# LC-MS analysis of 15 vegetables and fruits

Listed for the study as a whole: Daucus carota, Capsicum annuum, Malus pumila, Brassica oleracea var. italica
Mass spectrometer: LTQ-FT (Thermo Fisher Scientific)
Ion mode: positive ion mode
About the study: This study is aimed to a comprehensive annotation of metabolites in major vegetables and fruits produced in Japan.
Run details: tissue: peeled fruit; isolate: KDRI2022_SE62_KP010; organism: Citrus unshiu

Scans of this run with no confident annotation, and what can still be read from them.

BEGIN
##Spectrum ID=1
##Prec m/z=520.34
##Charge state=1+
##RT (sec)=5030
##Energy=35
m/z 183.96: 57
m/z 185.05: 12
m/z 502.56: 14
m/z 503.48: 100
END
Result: Ion formula probably C26H51NO7P+. This spectrum alone may not be enough to confirm it.

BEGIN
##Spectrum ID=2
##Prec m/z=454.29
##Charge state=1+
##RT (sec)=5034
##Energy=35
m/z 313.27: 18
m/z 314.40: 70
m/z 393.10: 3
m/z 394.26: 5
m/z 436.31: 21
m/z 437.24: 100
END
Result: Ion formula probably C21H45NO7P+. This spectrum alone may not be enough to confirm it.

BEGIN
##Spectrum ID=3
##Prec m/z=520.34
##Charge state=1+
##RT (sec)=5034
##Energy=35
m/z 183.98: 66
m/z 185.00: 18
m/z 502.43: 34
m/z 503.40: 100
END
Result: Ion formula probably C26H51NO7P+. This spectrum alone may not be enough to confirm it.

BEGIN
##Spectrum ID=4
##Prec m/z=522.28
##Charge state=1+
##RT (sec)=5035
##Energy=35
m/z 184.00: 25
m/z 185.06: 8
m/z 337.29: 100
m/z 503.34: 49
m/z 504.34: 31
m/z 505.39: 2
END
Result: Tentatively the lipid LPS 18:2 (C24H44NO9P, [M+H]+). This spectrum alone may not be enough to confirm it. Estimated probability 0.57.

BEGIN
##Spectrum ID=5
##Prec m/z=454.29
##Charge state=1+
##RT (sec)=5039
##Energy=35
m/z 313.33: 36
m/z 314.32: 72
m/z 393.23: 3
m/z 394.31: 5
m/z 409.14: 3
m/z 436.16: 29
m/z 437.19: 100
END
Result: Ion formula probably C21H45NO7P+. This spectrum alone may not be enough to confirm it.

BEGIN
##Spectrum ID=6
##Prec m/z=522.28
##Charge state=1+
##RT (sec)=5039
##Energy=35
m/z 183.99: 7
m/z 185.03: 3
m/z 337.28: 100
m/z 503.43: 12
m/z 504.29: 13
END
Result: Ion formula probably C24H45NO9P+. This spectrum alone may not be enough to confirm it. Estimated probability 0.78.

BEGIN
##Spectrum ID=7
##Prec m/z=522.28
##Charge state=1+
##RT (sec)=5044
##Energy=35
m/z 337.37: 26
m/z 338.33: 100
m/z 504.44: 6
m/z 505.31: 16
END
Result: Ion formula probably C24H45NO9P+. This spectrum alone may not be enough to confirm it.

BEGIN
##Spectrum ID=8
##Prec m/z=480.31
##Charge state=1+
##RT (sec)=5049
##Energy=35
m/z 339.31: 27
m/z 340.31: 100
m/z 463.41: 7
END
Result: Ion formula probably C23H47NO7P+. This spectrum alone may not be enough to confirm it. Estimated probability 0.83.
